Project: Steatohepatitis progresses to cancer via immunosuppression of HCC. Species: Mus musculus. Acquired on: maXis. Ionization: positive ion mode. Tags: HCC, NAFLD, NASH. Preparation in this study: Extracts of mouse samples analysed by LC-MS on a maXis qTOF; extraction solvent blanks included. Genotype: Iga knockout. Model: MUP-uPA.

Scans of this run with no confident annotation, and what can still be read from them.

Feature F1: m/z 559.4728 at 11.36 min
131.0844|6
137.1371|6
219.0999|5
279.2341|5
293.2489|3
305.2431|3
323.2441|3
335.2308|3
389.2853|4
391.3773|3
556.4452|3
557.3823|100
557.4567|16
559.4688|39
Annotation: Ion formula probably C36H63O4+. A better scan would help confirm this.

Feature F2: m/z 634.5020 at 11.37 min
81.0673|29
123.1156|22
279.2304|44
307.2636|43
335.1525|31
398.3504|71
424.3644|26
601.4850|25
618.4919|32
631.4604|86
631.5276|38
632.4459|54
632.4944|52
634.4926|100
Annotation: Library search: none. No formula scored well. Low-mass fragments fit 123.1156 C9H15+.

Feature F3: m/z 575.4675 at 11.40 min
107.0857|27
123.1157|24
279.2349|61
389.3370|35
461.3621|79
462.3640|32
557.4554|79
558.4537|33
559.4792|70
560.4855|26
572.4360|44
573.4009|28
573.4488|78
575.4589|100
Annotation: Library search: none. No formula scored well. Neutral losses: H2O to 557.4554. Low-mass fragments fit 123.1157 C9H15+, 107.0857 C8H11+.

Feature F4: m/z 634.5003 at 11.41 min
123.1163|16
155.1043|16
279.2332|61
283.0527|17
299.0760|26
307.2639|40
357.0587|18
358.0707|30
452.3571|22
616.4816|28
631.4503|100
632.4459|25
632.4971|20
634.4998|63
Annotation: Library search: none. No formula scored well. Low-mass fragments fit 123.1163 C9H15+.

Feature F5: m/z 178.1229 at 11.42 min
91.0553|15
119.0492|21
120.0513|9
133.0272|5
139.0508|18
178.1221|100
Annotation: The ion is C11H16NO+.

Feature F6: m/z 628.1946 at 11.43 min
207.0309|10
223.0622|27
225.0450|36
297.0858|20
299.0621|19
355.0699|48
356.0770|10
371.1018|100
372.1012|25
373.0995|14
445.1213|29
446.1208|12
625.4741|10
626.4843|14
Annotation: Reads as siloxane background ion. A better scan would help confirm this. Confidence 0.93.

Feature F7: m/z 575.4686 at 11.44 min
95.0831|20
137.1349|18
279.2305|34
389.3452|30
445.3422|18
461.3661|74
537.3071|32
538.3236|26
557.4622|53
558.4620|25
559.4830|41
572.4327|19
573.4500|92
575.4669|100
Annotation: Ion formula probably C36H63O5+.

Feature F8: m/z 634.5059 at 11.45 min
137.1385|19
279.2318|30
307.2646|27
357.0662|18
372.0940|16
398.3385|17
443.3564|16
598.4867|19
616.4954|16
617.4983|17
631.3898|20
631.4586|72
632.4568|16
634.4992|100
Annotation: Ion formula probably C38H68NO6+.

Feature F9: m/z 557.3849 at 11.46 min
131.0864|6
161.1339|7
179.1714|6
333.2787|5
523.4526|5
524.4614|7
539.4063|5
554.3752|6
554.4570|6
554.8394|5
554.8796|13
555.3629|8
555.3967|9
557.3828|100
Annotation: Ion formula probably C34H53O6+.

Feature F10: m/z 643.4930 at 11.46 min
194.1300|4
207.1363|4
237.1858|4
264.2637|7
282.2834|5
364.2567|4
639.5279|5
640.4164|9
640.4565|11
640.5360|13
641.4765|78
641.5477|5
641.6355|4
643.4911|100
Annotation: Ion formula probably C40H67O6+.

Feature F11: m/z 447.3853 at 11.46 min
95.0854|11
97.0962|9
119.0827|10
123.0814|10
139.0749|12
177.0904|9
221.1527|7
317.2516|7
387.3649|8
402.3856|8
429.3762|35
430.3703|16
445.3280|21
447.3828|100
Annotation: Ion formula probably C29H51O3+.

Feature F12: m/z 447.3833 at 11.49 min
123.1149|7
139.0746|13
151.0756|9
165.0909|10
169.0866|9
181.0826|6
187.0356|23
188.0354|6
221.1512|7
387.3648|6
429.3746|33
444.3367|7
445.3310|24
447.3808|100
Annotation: Ion C29H51O3+, likely [M+H]+ of C29H50O3; structure open.

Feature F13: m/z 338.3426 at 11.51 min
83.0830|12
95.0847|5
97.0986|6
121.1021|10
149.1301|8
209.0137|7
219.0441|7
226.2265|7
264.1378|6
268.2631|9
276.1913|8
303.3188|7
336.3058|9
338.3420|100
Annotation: The ion is C22H44NO+. A better scan would help confirm this.

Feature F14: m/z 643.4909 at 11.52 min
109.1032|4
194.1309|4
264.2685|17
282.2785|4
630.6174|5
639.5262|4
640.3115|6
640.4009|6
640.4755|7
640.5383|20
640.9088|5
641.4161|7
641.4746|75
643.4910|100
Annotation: Ion formula probably C38H68NaO6+. A better scan would help confirm this.

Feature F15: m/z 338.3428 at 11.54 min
83.0837|3
95.0832|2
97.1011|4 C7H13+
109.0994|2
111.1161|4 C8H15+
125.1292|2
135.1174|2
149.1339|2
240.2344|2
254.2462|2 C16H32NO+ (loss of C6H12)
303.3036|4 C22H39+ (loss of H2O + NH3)
321.3130|11 C22H41O+ (loss of NH3)
322.3240|5
338.3420|100 C22H44NO+ precursor
Annotation: Ion C22H44NO+, likely [M+H]+ of C22H43NO; structure open. A better scan would help confirm this. Confidence 0.80.

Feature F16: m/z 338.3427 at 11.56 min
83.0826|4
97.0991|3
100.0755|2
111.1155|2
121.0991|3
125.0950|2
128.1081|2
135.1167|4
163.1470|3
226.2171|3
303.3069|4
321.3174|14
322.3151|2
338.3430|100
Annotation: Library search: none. No formula scored well. Low-mass fragments fit 135.1167 C10H15+, 100.0755 C5H10NO+.

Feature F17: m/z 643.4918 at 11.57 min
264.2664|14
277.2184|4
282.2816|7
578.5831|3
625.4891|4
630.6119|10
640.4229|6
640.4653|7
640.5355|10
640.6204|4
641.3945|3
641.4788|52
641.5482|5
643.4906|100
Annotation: Ion formula probably C38H68NaO6+. A better scan would help confirm this.

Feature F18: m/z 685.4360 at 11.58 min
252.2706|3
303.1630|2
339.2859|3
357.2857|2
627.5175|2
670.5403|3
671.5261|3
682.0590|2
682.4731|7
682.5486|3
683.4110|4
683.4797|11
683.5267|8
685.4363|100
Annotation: The ion is C42H63NaO4P+. Another ion of the same compound would help confirm this.

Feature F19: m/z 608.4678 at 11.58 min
104.1049|31
121.1023|7
124.9963|10
163.1549|5
184.0734|100 C5H15NO4P+
240.0958|4
277.2161|6 C18H29O2+
588.4240|4
589.5191|5
591.4661|6
605.4332|7
605.5106|7
606.4707|10
608.4655|90 C32H67NO7P+ precursor
Annotation: Ion C32H67NO7P+, likely [M+H]+ of C32H66NO7P; structure open. Likely class: Glycerophospholipids. Confidence 0.78.

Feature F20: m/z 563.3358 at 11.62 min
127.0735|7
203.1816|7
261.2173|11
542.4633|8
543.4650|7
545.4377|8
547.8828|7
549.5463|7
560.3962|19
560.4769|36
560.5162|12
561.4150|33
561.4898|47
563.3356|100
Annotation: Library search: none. No formula scored well.

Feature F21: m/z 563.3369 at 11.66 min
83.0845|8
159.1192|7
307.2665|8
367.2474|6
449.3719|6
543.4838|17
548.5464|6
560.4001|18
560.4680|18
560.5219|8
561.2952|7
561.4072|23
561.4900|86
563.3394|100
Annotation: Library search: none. No formula scored well. Low-mass fragments fit 83.0845 C6H11+.

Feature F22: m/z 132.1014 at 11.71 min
86.0953|74 C5H12N+ (loss of CH2O2)
87.0967|4
90.0522|3
98.0065|4
106.0106|3
111.0226|3
115.9641|2
118.0179|2
120.9629|2
132.1015|100 C6H14NO2+ precursor
Annotation: Ion C6H14NO2+, likely [M+H]+ of C6H13NO2; structure open. A better scan would help confirm this. Confidence 0.83.
Structure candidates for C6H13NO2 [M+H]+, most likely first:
  Leucine, CC(C)CC(N)C(=O)O, p=0.43
  Isoleucine, CCC(C)C(N)C(=O)O, p=0.06
  none of these, p=0.51

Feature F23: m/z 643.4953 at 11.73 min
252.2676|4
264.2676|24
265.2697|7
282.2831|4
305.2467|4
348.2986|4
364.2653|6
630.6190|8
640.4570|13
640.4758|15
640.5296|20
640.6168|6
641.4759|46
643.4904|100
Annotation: Ion formula probably C38H68NaO6+. A better scan would help confirm this.

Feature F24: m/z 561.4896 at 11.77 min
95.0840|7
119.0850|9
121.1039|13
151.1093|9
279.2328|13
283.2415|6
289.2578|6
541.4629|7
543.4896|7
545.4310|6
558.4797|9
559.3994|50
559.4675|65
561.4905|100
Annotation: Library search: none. No formula scored well. Low-mass fragments fit 119.0850 C9H11+.

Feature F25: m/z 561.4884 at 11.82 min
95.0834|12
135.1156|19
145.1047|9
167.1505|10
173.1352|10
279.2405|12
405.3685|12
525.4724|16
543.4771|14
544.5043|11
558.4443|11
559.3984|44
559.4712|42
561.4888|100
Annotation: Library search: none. No formula scored well. Low-mass fragments fit 135.1156 C10H15+.

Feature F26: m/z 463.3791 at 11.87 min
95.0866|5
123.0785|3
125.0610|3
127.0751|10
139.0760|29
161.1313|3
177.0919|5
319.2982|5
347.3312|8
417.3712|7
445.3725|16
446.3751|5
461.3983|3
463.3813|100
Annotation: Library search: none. No formula scored well. Neutral losses: CH2O2 to 417.3712. Low-mass fragments fit 161.1313 C12H17+, 127.0751 C7H11O2+.

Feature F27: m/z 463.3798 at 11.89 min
121.0996|2
125.0587|3 C7H9O2+
127.0751|11 C7H11O2+
139.0749|21 C8H11O2+
140.0803|2
151.0731|3
177.0912|2
319.2961|3
347.3308|3 C24H43O+ (loss of C5H8O3)
373.3126|3
417.3703|5 C28H49O2+ (loss of CH2O2)
445.3695|12
446.3802|4
463.3785|100 C29H51O4+ precursor
Annotation: The ion is C29H51O4+. A better scan would help confirm this. Confidence 0.95.

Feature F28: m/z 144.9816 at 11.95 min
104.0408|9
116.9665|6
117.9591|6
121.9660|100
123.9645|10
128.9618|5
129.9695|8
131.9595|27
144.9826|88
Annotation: Reads as inorganic or metal-containing ion. Confidence 0.80.

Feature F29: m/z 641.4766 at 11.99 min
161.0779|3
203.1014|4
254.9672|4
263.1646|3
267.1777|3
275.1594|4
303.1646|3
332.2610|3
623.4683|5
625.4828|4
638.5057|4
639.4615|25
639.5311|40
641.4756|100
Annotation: Ion formula probably C40H65O6+. A better scan would help confirm this.
